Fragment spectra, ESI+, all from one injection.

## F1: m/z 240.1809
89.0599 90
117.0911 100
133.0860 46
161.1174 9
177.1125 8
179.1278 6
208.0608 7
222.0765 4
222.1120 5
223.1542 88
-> Tentatively 3,6,9,12-Tetraoxatetradecan-1-ol, CCOCCOCCOCCOCCO (C10H22O5, [M+NH4]+). Likely class: Organooxygen compounds. Confidence 0.69. RT = 3.6 min.
Candidates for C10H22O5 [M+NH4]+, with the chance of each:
3,6,9,12-Tetraoxatetradecan-1-ol, CCOCCOCCOCCOCCO 0.69
not listed 0.31
Peaks:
89.0599: C4H9O2+
117.0911: C6H13O2+
161.1174: C8H17O3+
177.1125: C8H17O4+
179.1278: C8H19O4+
223.1542: C10H23O5+

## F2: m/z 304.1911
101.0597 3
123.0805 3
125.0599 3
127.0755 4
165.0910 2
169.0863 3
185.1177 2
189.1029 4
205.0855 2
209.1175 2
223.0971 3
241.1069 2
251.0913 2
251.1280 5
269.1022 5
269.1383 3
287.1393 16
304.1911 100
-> Probably not a sample metabolite as such: calcium adduct ion, CaC12H30N3O3+. Confidence 0.52. RT = 3.6 min

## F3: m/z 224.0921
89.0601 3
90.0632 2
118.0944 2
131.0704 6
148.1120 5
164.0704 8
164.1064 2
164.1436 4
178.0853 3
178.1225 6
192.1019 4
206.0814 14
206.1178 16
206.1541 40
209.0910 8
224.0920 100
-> Ion formula C11H14NO4+; adduct and structure open. A better scan would help confirm this. RT = 3.6 min

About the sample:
Source given for the study: environmental samples
MS platform: Q Exactive
Study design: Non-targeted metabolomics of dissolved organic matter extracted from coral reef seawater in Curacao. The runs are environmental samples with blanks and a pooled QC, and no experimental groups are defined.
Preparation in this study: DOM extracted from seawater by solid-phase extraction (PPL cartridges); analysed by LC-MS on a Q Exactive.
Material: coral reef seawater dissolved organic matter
Setting: coral reef
Extract: solid-phase extraction (PPL)
Method: Q Exactive LC-MS
Study: DOM - Curacao Coral Reef
Tags: DOM, Coral Reef, Curacao, non-targted Metabolomics
Repository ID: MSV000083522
